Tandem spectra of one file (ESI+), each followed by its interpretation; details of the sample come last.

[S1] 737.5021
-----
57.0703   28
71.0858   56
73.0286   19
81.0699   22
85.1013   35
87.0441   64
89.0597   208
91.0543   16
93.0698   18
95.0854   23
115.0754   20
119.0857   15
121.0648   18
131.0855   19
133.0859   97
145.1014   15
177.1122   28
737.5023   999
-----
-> Ion C36H74NaO13+, likely [M+Na]+ of C36H74O13; structure open. Another ion of the same compound would help confirm this. Estimated probability 0.75. RT = 6.9 min.
Peaks: m/z 57.0703 C4H9+; m/z 71.0858 C5H11+; m/z 73.0286 C3H5O2+; m/z 81.0699 C6H9+; m/z 85.1013 C6H13+; m/z 87.0441 C4H7O2+; m/z 89.0597 C4H9O2+; m/z 91.0543 C7H7+; m/z 93.0698 C7H9+; m/z 95.0854 C7H11+; m/z 115.0754 C6H11O2+; m/z 119.0857 C9H11+; m/z 121.0648 C8H9O+; m/z 131.0855 C10H11+; m/z 145.1014 C11H13+; m/z 177.1122 C8H17O4+; m/z 737.5023 C36H74NaO13+ (precursor)

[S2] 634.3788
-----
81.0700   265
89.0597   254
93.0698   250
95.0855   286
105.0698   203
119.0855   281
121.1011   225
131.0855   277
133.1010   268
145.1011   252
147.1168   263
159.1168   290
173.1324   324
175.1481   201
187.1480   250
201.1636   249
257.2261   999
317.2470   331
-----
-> Formula candidates: C31H56NO12+ (score 0.57, explains 100%). Under C31H56NO12+: fragment formulas: 317.2470 C21H33O2+, 257.2261 C19H29+, 201.1636 C15H21+, 187.1480 C14H19+, 175.1481 C13H19+, 173.1324 C13H17+, 159.1168 C12H15+, 147.1168 C11H15+, 145.1011 C11H13+, 131.0855 C10H11+, 119.0855 C9H11+, 105.0698 C8H9+, 95.0855 C7H11+, 93.0698 C7H9+, 89.0597 C4H9O2+, 81.0700 C6H9+. RT = 6.9 min

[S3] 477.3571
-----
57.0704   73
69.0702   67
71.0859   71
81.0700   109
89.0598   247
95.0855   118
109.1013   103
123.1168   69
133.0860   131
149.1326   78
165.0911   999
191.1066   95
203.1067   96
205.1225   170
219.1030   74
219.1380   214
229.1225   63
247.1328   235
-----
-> Ion C29H49O5+, likely [M+H]+ of C29H48O5; structure open. Another ion of the same compound would help confirm this. Estimated probability 0.71. RT = 6.9 min.
Peaks: m/z 57.0704 C4H9+; m/z 69.0702 C5H9+; m/z 71.0859 C5H11+; m/z 81.0700 C6H9+; m/z 95.0855 C7H11+; m/z 109.1013 C8H13+; m/z 123.1168 C9H15+; m/z 149.1326 C11H17+; m/z 165.0911 C10H13O2+; m/z 191.1066 C12H15O2+; m/z 203.1067 C13H15O2+; m/z 205.1225 C13H17O2+; m/z 219.1380 C14H19O2+; m/z 229.1225 C15H17O2+; m/z 247.1328 C15H19O3+

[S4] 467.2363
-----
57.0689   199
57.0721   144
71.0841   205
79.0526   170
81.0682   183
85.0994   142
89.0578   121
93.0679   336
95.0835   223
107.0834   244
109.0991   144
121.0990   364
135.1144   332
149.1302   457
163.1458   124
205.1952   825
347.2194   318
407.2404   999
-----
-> Best ion formula, uncertain: C19H41NaO9P+. Another ion of the same compound would help confirm this. Estimated probability 0.52. RT = 6.9 min.
Peaks: m/z 57.0689 C4H9+; m/z 205.1952 C15H25+

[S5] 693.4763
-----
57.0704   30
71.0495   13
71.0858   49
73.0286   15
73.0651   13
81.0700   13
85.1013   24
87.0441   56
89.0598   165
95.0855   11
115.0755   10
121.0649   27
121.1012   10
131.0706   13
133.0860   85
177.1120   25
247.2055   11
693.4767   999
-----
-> Formula candidates: C36H69O12+ (score 0.55, explains 100%). The first would be C36H68O12 as [M+H]+. Under C36H69O12+: fragment formulas: 247.2055 C17H27O+, 177.1120 C8H17O4+, 131.0706 C6H11O3+, 121.0649 C8H9O+, 115.0755 C6H11O2+, 95.0855 C7H11+, 89.0598 C4H9O2+, 87.0441 C4H7O2+, 85.1013 C6H13+, 81.0700 C6H9+, 73.0651 C4H9O+, 73.0286 C3H5O2+, 71.0858 C5H11+, 71.0495 C4H7O+, 57.0704 C4H9+. RT = 6.9 min

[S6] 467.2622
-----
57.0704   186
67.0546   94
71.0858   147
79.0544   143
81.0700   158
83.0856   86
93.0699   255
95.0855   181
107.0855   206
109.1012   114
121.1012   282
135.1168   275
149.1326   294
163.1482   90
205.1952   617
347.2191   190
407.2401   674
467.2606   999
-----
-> Ion C23H40NaO8+, likely [M+Na]+ of C23H40O8; structure open. Estimated probability 0.78. RT = 6.9 min.
Peaks: m/z 57.0704 C4H9+; m/z 67.0546 C5H7+; m/z 71.0858 C5H11+; m/z 79.0544 C6H7+; m/z 81.0700 C6H9+; m/z 83.0856 C6H11+; m/z 93.0699 C7H9+; m/z 95.0855 C7H11+; m/z 107.0855 C8H11+; m/z 109.1012 C8H13+; m/z 135.1168 C10H15+; m/z 149.1326 C11H17+; m/z 163.1482 C12H19+; m/z 205.1952 C15H25+; m/z 347.2191 C19H32NaO4+; m/z 407.2401 C21H36NaO6+ (loss of C2H4O2); m/z 467.2606 C23H40NaO8+ (precursor)

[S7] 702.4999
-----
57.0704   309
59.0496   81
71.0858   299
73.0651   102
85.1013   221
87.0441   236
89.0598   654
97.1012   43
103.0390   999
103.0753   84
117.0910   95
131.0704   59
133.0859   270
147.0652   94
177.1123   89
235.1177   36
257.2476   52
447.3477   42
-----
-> Tentatively CCCCCCCCCCCCOCCOCCOCCOCCOCCOCCOCCOCCOCCOCCOCC(=O)O or a related isomer (C34H68O13, [M+NH4]+). Estimated probability 0.54. RT = 6.9 min.
Peaks: m/z 57.0704 C4H9+; m/z 59.0496 C3H7O+; m/z 71.0858 C5H11+; m/z 73.0651 C4H9O+; m/z 85.1013 C6H13+; m/z 87.0441 C4H7O2+; m/z 89.0598 C4H9O2+; m/z 97.1012 C7H13+; m/z 103.0390 C4H7O3+; m/z 103.0753 C5H11O2+; m/z 117.0910 C6H13O2+; m/z 131.0704 C6H11O3+; m/z 147.0652 C6H11O4+; m/z 177.1123 C8H17O4+; m/z 257.2476 C16H33O2+
Possible structures for C34H68O13 [M+NH4]+ (probability): CCCCCCCCCCCCOCCOCCOCCOCCOCCOCCOCCOCCOCCOCCOCC(=O)O 54%; not listed 46%

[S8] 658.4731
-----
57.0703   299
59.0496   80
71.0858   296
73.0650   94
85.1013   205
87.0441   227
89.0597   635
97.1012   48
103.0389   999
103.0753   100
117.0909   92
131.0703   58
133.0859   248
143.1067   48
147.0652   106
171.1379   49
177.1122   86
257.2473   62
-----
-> Tentatively CCCCCCCCCCCCOCCOCCOCCOCCOCCOCCOCCOCCOCCOCC(=O)O or a related isomer (C32H64O12, [M+NH4]+). Class: Carboxylic acids and derivatives. Estimated probability 0.69. RT = 6.9 min.
Peaks: m/z 57.0703 C4H9+; m/z 59.0496 C3H7O+; m/z 71.0858 C5H11+; m/z 73.0650 C4H9O+; m/z 85.1013 C6H13+; m/z 87.0441 C4H7O2+; m/z 89.0597 C4H9O2+; m/z 97.1012 C7H13+; m/z 103.0389 C4H7O3+; m/z 103.0753 C5H11O2+; m/z 117.0909 C6H13O2+; m/z 131.0703 C6H11O3+; m/z 143.1067 C8H15O2+; m/z 147.0652 C6H11O4+; m/z 171.1379 C10H19O2+; m/z 177.1122 C8H17O4+; m/z 257.2473 C16H33O2+
Possible structures for C32H64O12 [M+NH4]+ (probability): CCCCCCCCCCCCOCCOCCOCCOCCOCCOCCOCCOCCOCCOCC(=O)O 69%; not listed 31%

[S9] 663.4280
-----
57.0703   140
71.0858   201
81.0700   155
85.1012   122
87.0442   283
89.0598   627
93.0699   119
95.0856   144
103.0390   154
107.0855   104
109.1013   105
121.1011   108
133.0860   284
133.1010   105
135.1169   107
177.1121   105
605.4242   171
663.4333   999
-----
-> Low-mass fragments fit 135.1169 C10H15+, 109.1013 C8H13+, 107.0855 C8H11+, 103.0390 C4H7O3+, 95.0856 C7H11+, 93.0699 C7H9+, 89.0598 C4H9O2+, 87.0442 C4H7O2+, 85.1012 C6H13+, 81.0700 C6H9+, 71.0858 C5H11+, 57.0703 C4H9+. Commonly read as 89.0598 (polyethylene glycol unit), though other structures fit. Formula candidates: C34H63O12+ (score 0.19, explains 100%). RT = 6.9 min

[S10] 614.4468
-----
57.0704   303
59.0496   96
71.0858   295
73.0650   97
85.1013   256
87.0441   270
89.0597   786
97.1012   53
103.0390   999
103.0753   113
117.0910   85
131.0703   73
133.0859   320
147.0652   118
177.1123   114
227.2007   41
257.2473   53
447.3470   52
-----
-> [M+NH4]+ of C30H60O11; probably CCCCCCCCCCCCOCCOCCOCCOCCOCCOCCOCCOCCOCC(=O)O or a near isomer. Class: Carboxylic acids and derivatives. Estimated probability 0.72. RT = 6.9 min.
Peaks: m/z 57.0704 C4H9+; m/z 59.0496 C3H7O+; m/z 71.0858 C5H11+; m/z 73.0650 C4H9O+; m/z 85.1013 C6H13+; m/z 87.0441 C4H7O2+; m/z 89.0597 C4H9O2+; m/z 97.1012 C7H13+; m/z 103.0390 C4H7O3+; m/z 103.0753 C5H11O2+; m/z 117.0910 C6H13O2+; m/z 131.0703 C6H11O3+; m/z 147.0652 C6H11O4+; m/z 177.1123 C8H17O4+; m/z 227.2007 C14H27O2+; m/z 257.2473 C16H33O2+
Possible structures for C30H60O11 [M+NH4]+ (probability): CCCCCCCCCCCCOCCOCCOCCOCCOCCOCCOCCOCCOCC(=O)O 72%; not listed 28%

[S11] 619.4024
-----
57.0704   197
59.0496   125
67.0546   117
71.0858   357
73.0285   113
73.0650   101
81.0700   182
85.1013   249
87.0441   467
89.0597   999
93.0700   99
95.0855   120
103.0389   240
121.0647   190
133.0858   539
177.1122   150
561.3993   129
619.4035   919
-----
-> Tentatively CCCCCCCCCCCCOCCOCCOCCOCCOCCOCCOCCOCCOCC(=O)O or a related isomer (C30H60O11, [M+Na]+). Another ion of the same compound would help confirm this. Estimated probability 0.68. RT = 6.9 min.
Peaks: m/z 57.0704 C4H9+; m/z 59.0496 C3H7O+; m/z 67.0546 C5H7+; m/z 71.0858 C5H11+; m/z 73.0285 C3H5O2+; m/z 73.0650 C4H9O+; m/z 81.0700 C6H9+; m/z 85.1013 C6H13+; m/z 87.0441 C4H7O2+; m/z 89.0597 C4H9O2+; m/z 93.0700 C7H9+; m/z 95.0855 C7H11+; m/z 103.0389 C4H7O3+; m/z 121.0647 C8H9O+; m/z 177.1122 C8H17O4+; m/z 619.4035 C30H60NaO11+ (precursor)

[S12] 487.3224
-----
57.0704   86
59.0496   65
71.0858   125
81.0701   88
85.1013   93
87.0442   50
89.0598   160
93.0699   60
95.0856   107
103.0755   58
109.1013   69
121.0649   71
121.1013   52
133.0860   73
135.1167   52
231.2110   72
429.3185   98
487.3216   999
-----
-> Best ion formula, uncertain: C24H48NaO8+. Another ion of the same compound would help confirm this. Estimated probability 0.64. RT = 7.0 min.
Peaks: m/z 57.0704 C4H9+; m/z 59.0496 C3H7O+; m/z 71.0858 C5H11+; m/z 81.0701 C6H9+; m/z 85.1013 C6H13+; m/z 87.0442 C4H7O2+; m/z 89.0598 C4H9O2+; m/z 93.0699 C7H9+; m/z 95.0856 C7H11+; m/z 103.0755 C5H11O2+; m/z 109.1013 C8H13+; m/z 121.0649 C8H9O+; m/z 135.1167 C10H15+; m/z 231.2110 C17H27+; m/z 429.3185 C22H46NaO6+ (loss of C2H2O2); m/z 487.3216 C24H48NaO8+ (precursor)

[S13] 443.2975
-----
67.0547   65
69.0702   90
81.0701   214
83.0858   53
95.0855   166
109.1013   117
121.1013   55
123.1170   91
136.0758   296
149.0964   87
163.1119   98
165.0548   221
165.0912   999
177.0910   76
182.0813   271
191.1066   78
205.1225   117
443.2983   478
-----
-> Best ion formula, uncertain: C24H43O7+. A better scan would help confirm this. Estimated probability 0.76. RT = 7.0 min.
Peaks: m/z 67.0547 C5H7+; m/z 69.0702 C5H9+; m/z 81.0701 C6H9+; m/z 83.0858 C6H11+; m/z 95.0855 C7H11+; m/z 109.1013 C8H13+; m/z 123.1170 C9H15+; m/z 149.0964 C10H13O+; m/z 163.1119 C11H15O+; m/z 165.0548 C9H9O3+; m/z 165.0912 C10H13O2+; m/z 177.0910 C11H13O2+; m/z 191.1066 C12H15O2+; m/z 205.1225 C13H17O2+; m/z 443.2983 C24H43O7+ (precursor)
Possible structures for C24H42O7 [M+H]+ (probability): Ascorbyl stearate, CCCCCCCCCCCCCCCCCC(=O)OCC(O)C1OC(=O)C(O)=C1O 19%; not listed 81%

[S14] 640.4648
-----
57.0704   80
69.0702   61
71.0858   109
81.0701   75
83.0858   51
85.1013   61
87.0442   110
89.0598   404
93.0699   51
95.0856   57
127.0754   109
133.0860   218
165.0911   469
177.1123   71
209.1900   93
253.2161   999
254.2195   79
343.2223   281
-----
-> Low-mass fragments fit 127.0754 C7H11O2+, 95.0856 C7H11+, 93.0699 C7H9+, 89.0598 C4H9O2+, 87.0442 C4H7O2+, 85.1013 C6H13+, 83.0858 C6H11+, 81.0701 C6H9+, 71.0858 C5H11+, 69.0702 C5H9+, 57.0704 C4H9+. Commonly read as 89.0598 (polyethylene glycol unit), though other structures fit. RT = 7.0 min

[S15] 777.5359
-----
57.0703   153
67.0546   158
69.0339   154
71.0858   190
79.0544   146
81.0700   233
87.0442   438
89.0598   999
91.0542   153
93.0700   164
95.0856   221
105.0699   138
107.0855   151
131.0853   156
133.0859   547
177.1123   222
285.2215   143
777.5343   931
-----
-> Best ion formula, uncertain: C39H78NaO13+. Another ion of the same compound would help confirm this. Estimated probability 0.53. RT = 7.1 min.
Peaks: m/z 57.0703 C4H9+; m/z 67.0546 C5H7+; m/z 69.0339 C4H5O+; m/z 71.0858 C5H11+; m/z 79.0544 C6H7+; m/z 81.0700 C6H9+; m/z 87.0442 C4H7O2+; m/z 89.0598 C4H9O2+; m/z 91.0542 C7H7+; m/z 93.0700 C7H9+; m/z 95.0856 C7H11+; m/z 105.0699 C8H9+; m/z 107.0855 C8H11+; m/z 131.0853 C10H11+; m/z 177.1123 C8H17O4+; m/z 285.2215 C20H29O+; m/z 777.5343 C39H78NaO13+ (precursor)

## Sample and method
Source: Homo sapiens
Mass spectrometer: Q Exactive
Study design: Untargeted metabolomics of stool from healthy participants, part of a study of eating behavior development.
Clinical group: healthy
Method: C18 RP-UHPLC, Q Exactive, positive mode
Material: stool
Extract: ethanol-water (9:1)
Project: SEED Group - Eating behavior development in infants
